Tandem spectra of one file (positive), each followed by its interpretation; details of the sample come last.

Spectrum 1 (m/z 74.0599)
strong (>30%): 74.0600 [C3H8NO+ (precursor)] 56.0497 [C3H6N+ (loss of H2O)]
medium (5-30%): 57.0337 [C3H5O+ (loss of NH3)]
weak (<5%): 57.0701
[M+H]+ of C3H7NO; best candidate, uncertain: Aminoacetone, CC(=O)CN. It comes off at 438 s.
Possible structures for C3H7NO [M+H]+ (probability): Aminoacetone, CC(=O)CN (0.52) | not listed (0.48)

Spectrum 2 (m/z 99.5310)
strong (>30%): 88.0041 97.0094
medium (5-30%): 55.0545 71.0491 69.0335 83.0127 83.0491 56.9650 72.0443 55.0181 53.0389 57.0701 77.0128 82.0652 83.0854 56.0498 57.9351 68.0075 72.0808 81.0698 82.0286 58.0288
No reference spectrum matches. No confident formula. It comes off at 438 s.

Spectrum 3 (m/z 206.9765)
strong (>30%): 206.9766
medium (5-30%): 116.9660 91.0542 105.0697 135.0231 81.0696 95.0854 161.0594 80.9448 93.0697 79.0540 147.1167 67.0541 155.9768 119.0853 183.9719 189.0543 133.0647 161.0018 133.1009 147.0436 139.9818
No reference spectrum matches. No confident formula. It comes off at 438 s.

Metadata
Organism or sample type: Mus musculus
Acquired on: Q Exactive
Material: stomach tissue
Method: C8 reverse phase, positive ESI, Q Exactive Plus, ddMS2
Title: Mice GIMap Stomach Positive
